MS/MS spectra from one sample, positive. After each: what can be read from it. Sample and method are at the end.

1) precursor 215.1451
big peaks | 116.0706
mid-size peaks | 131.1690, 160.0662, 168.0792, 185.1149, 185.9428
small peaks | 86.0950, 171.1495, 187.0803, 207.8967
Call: Formula: undetermined. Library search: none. Eluted at 46 s.

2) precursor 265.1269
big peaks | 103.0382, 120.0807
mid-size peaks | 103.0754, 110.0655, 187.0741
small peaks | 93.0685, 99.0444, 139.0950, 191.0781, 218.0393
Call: Low-mass fragments fit 103.0754 C5H11O2+, 103.0382 C4H7O3+, 99.0444 C5H7O2+. Formula: undetermined. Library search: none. Eluted at 132 s.

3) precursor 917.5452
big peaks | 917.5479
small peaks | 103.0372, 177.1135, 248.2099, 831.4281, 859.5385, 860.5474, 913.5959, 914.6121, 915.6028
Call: Formula: undetermined. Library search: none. Eluted at 380 s.

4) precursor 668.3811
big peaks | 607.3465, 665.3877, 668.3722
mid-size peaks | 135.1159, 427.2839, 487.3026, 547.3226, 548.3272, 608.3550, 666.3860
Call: Low-mass fragments fit 135.1159 C10H15+. Formula: undetermined. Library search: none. Eluted at 404 s.

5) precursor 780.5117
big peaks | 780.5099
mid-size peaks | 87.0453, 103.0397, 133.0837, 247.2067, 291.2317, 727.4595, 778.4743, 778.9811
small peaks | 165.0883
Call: Best ion formula, uncertain: C39H74NO14+. Eluted at 382 s.

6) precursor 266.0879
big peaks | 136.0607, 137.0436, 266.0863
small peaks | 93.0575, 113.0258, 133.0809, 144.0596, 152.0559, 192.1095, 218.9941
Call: Ion C10H12N5O4+, likely [M+H]+ of C10H11N5O4; structure open. Eluted at 31 s.

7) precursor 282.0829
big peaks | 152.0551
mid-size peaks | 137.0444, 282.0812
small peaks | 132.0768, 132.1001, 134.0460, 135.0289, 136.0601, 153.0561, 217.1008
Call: Formula: undetermined. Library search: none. Eluted at 31 s.

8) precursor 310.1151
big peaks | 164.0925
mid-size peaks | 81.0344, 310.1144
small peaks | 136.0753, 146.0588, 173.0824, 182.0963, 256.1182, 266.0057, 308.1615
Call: Formula: undetermined. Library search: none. Eluted at 121 s.

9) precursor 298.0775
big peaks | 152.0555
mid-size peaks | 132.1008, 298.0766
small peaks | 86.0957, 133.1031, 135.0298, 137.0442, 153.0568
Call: Low-mass fragments fit 86.0957 C5H12N+. Tentative formulas, best first: C10H20NO5S2+ (score 0.40, explains 84%). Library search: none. Eluted at 31 s.

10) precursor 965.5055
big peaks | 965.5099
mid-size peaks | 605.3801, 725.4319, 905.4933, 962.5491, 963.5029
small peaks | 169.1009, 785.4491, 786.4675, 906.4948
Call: Best ion formula, uncertain: C48H78NaO18+. Eluted at 420 s.

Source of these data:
Sample origin: Homo sapiens
Instrument: maXis
Study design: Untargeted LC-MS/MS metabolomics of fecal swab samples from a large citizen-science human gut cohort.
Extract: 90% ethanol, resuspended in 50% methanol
Clinical group: unhealthy (not otherwise specified)
Material: feces
Project: AmericanGut3K dataset
